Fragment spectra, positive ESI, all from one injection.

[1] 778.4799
89.0574 (20)
107.0850 (8) C8H11+
117.0671 (8)
125.0900 (9)
133.0862 (12) C6H13O3+
147.0423 (8)
151.0717 (14)
175.0975 (7)
179.8897 (9)
205.1236 (7)
215.1284 (80) C11H19O4+
259.1563 (21) C16H21NO2+•
293.1415 (7)
295.1837 (9)
304.1692 (8) C21H22NO+
351.0944 (7)
391.2330 (8) C19H35O8+
436.9499 (7)
459.3087 (7)
538.1074 (8)
587.7354 (8)
615.3476 (7)
634.6779 (8)
678.8903 (7)
724.6664 (7)
761.4436 (8)
762.4507 (9) C34H68NO17+
778.4811 (100) C35H72NO17+ precursor
Call: Composition C35H72NO17+; not identified further. This scan alone may not settle the call. (p = 0.96). Elutes at 4.0 min.

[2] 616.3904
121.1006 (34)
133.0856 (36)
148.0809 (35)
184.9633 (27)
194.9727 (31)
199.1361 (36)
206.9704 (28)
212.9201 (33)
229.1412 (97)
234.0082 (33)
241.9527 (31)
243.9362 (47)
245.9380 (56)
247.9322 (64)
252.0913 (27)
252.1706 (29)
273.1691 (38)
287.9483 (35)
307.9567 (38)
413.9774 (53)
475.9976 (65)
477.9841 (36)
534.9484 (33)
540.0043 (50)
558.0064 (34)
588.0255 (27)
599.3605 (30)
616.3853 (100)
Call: Tentative composition C28H58NO13+. This scan alone may not settle the call. Some main peaks are unassigned, so the spectrum may be mixed. Elutes at 4.1 min.

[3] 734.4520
81.0364 (6)
83.0199 (6)
89.0593 (20) C4H9O2+
115.0470 (6)
133.0840 (54)
143.0880 (7)
215.1295 (100) C14H17NO+•
216.1353 (15)
241.1009 (6) C19H13+
249.1418 (6)
259.1547 (22) C13H23O5+
261.0348 (6)
278.8402 (6)
295.6933 (8)
303.1791 (26) C15H27O6+
320.9415 (6)
347.1768 (6) C27H23+
436.2567 (6)
451.2770 (6)
472.9797 (6)
522.5966 (7)
539.9830 (6)
576.8417 (10)
584.5452 (6)
604.8869 (8)
654.1527 (6)
717.4459 (10)
734.4548 (82) C33H68NO16+ precursor
Call: Composition C33H68NO16+; not identified further. This scan alone may not settle the call. (p = 0.93). Elutes at 4.0 min.

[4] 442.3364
101.0969 (8) C6H13O+
109.0975 (13)
115.9218 (10)
117.0676 (8)
117.0909 (36) C6H13O2+
151.1135 (9)
173.1163 (11) C9H17O3+
175.1290 (58)
189.1089 (9)
208.9866 (10)
215.1271 (8) C11H19O4+
220.9417 (12)
233.1736 (23) C12H25O4+
251.1842 (18) C12H27O5+
266.9884 (9)
274.1028 (11)
330.0069 (11)
351.2423 (9)
385.1285 (8)
403.1665 (9)
424.7708 (11)
425.3119 (100) C21H45O8+
426.3127 (30)
427.2600 (15)
427.3264 (13)
436.0544 (8)
438.9194 (14)
442.3318 (18) C21H48NO8+ precursor
Call: Tentatively PPG (7), CC(O)COC(C)COC(C)COC(C)COC(C)COC(C)COC(C)CO or a related isomer (C21H44O8, [M+NH4]+). (p = 0.58). Elutes at 4.1 min.
Candidates for C21H44O8 [M+NH4]+, with the chance of each: PPG (7), CC(O)COC(C)COC(C)COC(C)COC(C)COC(C)COC(C)CO 0.43; not listed 0.57

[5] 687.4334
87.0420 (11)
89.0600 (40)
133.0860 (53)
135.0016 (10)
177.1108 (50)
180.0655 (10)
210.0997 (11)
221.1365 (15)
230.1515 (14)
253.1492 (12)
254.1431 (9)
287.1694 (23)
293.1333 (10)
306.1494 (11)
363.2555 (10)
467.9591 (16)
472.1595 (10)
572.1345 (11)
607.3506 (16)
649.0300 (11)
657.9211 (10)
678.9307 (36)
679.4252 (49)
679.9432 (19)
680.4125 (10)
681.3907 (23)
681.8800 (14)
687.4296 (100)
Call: By mass alone: 133.0860 C6H13O3+, 89.0600 C4H9O2+. Commonly read as 133.0860 (polyethylene glycol unit), 89.0600 (polyethylene glycol unit), though other structures fit. Formula: undetermined. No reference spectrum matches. Elutes at 3.7 min.

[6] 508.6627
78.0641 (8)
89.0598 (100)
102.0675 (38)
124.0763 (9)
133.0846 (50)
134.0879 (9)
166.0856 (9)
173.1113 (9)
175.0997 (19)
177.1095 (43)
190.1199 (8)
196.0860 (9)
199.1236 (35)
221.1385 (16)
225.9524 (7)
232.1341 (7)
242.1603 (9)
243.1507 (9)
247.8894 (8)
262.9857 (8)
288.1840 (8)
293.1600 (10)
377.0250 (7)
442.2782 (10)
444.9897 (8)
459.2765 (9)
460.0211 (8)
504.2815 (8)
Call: By mass alone: 124.0763 C7H10NO+, 89.0598 C4H9O2+. Commonly read as 89.0598 (polyethylene glycol unit), though other structures fit. Formula: undetermined. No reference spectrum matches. Elutes at 3.8 min.

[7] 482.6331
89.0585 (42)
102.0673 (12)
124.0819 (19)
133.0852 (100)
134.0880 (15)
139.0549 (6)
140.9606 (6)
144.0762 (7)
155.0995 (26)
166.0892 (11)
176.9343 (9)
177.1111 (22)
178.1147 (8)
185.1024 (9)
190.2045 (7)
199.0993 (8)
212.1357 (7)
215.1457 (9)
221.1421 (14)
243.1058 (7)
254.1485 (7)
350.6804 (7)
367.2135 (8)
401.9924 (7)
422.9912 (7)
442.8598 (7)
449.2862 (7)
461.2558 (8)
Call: By mass alone: 144.0762 C5H10N3O2+, 139.0549 C11H7+. Formula: undetermined. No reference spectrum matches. Elutes at 3.7 min.

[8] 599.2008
166.0728 (9)
171.0686 (12) C8H12ClN2+
178.0797 (13)
179.0786 (15)
180.0779 (12) C7H15ClNO2+
190.0647 (12) C14H8N+
191.0729 (7) C14H9N+•
192.0815 (50) C14H10N+
193.0637 (7) C14H9O+
205.0782 (8) C13H14Cl+
207.0907 (41) C14H11N2+
217.0727 (7)
249.0964 (11)
261.1024 (40)
262.1028 (14)
362.1515 (7)
364.1409 (9)
365.1135 (35)
380.1053 (8) C22H19ClNO3+
380.1557 (12)
383.1240 (38)
384.1294 (12)
553.1862 (54)
554.1823 (12) C27H29ClN5O6+
555.1859 (15) C27H30ClN5O6+•
571.1879 (7)
581.1788 (8)
599.2018 (100) C28H32ClN6O7+ precursor
Call: Ion C28H32ClN6O7+, likely [M+H]+ of C28H31ClN6O7; structure open. Likely class: Benzene and substituted derivatives. (p = 0.85). Elutes at 4.0 min.
Candidates for C28H31ClN6O7 [M+H]+, with the chance of each: losartan n2-glucuronide, CCCCc1nc(Cl)c(CO)n1Cc1ccc(-c2ccccc2-c2nnn(C3OC(C(=O)O)C(O)C(O)C3O)n2)cc1 0.43; CCCCc1nc(Cl)c(CO)n1Cc1ccc(-c2ccccc2-c2nnnn2C2OC(C(=O)O)C(O)C(O)C2O)cc1 0.09; CCCCc1nc(Cl)c(CO)n1Cc1ccc(-c2ccc(-c3nnn(C4OC(C(=O)O)C(O)C(O)C4O)n3)cc2)cc1 0.04; CCCCc1nc(Cl)c(COC2OC(C(=O)O)C(O)C(O)C2O)n1Cc1ccc(-c2ccccc2-c2nn[nH]n2)cc1 0.03; CCCCc1nc(Cl)c(CO)n1Cc1ccc(-c2ccccc2-c2nnn(C3OC(C(=O)O)CC(OO)C3O)n2)cc1 0.03; not listed 0.38

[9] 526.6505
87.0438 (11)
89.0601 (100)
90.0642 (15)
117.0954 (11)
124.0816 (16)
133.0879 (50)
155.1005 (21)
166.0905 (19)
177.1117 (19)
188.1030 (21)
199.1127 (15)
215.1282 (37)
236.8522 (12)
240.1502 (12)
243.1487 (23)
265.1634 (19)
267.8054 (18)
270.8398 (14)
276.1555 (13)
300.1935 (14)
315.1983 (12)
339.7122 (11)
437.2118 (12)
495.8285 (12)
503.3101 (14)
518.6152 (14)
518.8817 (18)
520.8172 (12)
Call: By mass alone: 89.0601 C4H9O2+, 87.0438 C4H7O2+. Commonly read as 89.0601 (polyethylene glycol unit), though other structures fit. Formula: undetermined. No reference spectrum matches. Elutes at 3.8 min.

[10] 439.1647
101.9071 (10)
123.1120 (7)
127.1146 (8)
153.0642 (14)
155.0937 (10)
159.0014 (9)
188.0861 (10)
191.0712 (13)
192.0753 (14)
206.0835 (10) C14H10N2+•
207.0910 (100) C14H11N2+
208.0925 (23)
235.0966 (16)
259.0865 (8)
319.0592 (9)
319.1873 (9)
333.0788 (8) C20H14ClN2O+
360.1336 (17)
374.1308 (11)
375.1380 (13)
376.1457 (15)
393.1573 (8) C21H22ClN6+
393.3175 (10)
403.1404 (31) C22H20ClN6+
403.2209 (8)
404.1443 (31)
421.1506 (24) C22H22ClN6O+
437.2446 (10)
Call: Ion C22H24ClN6O2+, likely [M+H]+ of C22H23ClN6O2; structure open. (p = 0.75). Elutes at 3.9 min.
Candidates for C22H23ClN6O2 [M+H]+, with the chance of each: CCCC(O)c1nc(Cl)c(CO)n1Cc1ccc(-c2ccccc2-c2nn[nH]n2)cc1 0.31; CCCCc1nc(Cl)c(C(O)O)n1Cc1ccc(-c2ccccc2-c2nn[nH]n2)cc1 0.26; CC(O)CCc1nc(Cl)c(CO)n1Cc1ccc(-c2ccccc2-c2nn[nH]n2)cc1 0.08; not listed 0.35

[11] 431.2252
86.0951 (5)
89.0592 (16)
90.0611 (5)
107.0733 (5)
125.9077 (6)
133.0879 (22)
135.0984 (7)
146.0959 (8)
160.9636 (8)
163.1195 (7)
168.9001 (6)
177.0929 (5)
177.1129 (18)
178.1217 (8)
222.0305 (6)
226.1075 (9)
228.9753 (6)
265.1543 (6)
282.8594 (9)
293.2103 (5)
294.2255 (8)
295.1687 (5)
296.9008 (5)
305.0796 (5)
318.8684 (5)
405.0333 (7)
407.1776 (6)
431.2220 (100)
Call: By mass alone: 146.0959 C10H12N+, 89.0592 C4H9O2+. Commonly read as 89.0592 (polyethylene glycol unit), though other structures fit. Formula: undetermined. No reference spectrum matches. Elutes at 3.6 min.

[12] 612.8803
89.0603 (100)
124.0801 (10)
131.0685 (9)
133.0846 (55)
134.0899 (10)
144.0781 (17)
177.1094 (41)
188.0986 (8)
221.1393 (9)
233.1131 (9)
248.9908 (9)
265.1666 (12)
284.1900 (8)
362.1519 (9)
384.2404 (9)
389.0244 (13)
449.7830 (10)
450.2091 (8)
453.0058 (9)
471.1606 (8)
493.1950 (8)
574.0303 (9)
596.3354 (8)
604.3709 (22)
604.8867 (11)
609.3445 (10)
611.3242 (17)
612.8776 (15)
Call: By mass alone: 89.0603 C4H9O2+. Commonly read as 89.0603 (polyethylene glycol unit), though other structures fit. Formula: undetermined. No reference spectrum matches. Elutes at 3.6 min.

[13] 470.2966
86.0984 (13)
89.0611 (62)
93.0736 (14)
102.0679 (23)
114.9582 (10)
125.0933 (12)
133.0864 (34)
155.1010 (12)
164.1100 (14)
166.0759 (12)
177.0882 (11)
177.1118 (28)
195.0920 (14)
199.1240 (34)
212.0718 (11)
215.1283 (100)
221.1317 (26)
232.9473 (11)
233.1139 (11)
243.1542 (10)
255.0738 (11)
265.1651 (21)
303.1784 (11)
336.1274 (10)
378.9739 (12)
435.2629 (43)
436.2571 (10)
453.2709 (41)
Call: Composition C21H44NO10+; not identified further. This scan alone may not settle the call. Elutes at 3.7 min.

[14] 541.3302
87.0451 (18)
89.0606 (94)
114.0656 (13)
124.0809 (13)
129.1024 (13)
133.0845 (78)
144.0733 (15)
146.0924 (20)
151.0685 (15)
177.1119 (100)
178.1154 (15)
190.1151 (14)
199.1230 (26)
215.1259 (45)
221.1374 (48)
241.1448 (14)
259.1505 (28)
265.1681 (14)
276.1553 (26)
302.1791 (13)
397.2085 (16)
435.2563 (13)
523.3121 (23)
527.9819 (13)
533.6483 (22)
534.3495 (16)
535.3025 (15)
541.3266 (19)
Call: By mass alone: 129.1024 C6H13N2O+, 114.0656 C4H8N3O+. Formula: undetermined. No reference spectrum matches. Elutes at 3.8 min.

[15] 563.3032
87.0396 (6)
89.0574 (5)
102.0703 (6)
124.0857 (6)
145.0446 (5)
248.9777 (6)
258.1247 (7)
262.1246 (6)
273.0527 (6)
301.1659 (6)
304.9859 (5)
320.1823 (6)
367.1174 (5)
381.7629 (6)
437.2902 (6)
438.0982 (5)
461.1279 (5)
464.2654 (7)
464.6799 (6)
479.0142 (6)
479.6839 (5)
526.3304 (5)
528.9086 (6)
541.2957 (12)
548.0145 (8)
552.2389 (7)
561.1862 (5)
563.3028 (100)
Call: Tentative composition C27H47O12+. This scan alone may not settle the call. Elutes at 3.8 min.

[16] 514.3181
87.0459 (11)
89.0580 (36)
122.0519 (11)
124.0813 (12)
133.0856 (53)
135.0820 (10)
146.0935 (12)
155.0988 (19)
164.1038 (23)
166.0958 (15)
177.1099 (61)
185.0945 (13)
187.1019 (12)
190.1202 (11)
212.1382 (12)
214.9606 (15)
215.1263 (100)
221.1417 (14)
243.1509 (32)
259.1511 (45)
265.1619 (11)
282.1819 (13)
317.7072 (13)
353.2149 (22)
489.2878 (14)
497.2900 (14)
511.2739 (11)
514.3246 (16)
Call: Tentative composition C23H48NO11+. This scan alone may not settle the call. Some main peaks are unassigned, so the spectrum may be mixed. Elutes at 3.8 min.

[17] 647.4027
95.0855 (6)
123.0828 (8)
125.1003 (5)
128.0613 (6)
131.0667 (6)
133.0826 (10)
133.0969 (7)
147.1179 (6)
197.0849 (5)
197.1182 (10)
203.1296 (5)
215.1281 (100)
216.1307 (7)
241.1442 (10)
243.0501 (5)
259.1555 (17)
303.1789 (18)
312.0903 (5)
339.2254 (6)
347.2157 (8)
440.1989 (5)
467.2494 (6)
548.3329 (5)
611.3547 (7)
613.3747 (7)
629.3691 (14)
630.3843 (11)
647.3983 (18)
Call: By mass alone: 133.0969 C5H13N2O2+, 95.0855 C7H11+. Formula: undetermined. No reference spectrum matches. Elutes at 3.9 min.

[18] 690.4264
89.0445 (11)
106.9645 (11)
135.1206 (11)
147.0620 (9)
177.1117 (12) C8H17O4+
215.1290 (100) C14H17NO+•
216.1344 (20)
218.1255 (11)
219.1250 (10) C13H17NO2+•
221.1404 (12) C13H19NO2+•
242.0720 (11) C18H10O+•
259.1514 (16)
303.1805 (17) C15H27O6+
304.1883 (10) C18H26NO3+
311.1305 (11) C22H17NO+•
324.9584 (10)
326.2041 (15) C25H26+•
331.1594 (11) C12H27O10+
347.2032 (12)
378.7349 (10)
487.9276 (13)
592.7658 (12)
615.0603 (11)
627.2899 (10)
656.4008 (11)
673.3981 (17) C31H61O15+
688.4482 (12)
690.4317 (38) C31H64NO15+ precursor
Call: Tentative composition C31H64NO15+. This scan alone may not settle the call. (p = 0.89). Elutes at 4.0 min.

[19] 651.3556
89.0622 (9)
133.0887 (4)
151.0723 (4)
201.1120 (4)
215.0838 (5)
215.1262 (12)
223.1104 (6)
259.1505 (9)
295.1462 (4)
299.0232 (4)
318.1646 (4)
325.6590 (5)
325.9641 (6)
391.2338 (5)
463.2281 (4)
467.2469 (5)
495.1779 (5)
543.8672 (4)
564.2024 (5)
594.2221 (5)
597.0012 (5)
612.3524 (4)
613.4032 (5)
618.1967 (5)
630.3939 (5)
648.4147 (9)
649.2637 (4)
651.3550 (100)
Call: Tentative composition C29H56NaO14+. Another ion of the same compound would help confirm this. Elutes at 3.9 min.

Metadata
Species: Homo sapiens
MS platform: maXis
Study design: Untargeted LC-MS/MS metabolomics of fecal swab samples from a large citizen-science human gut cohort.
Clinical group: unhealthy (not otherwise specified)
Extract: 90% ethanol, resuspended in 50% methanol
Material: feces
Project: AmericanGut3K dataset
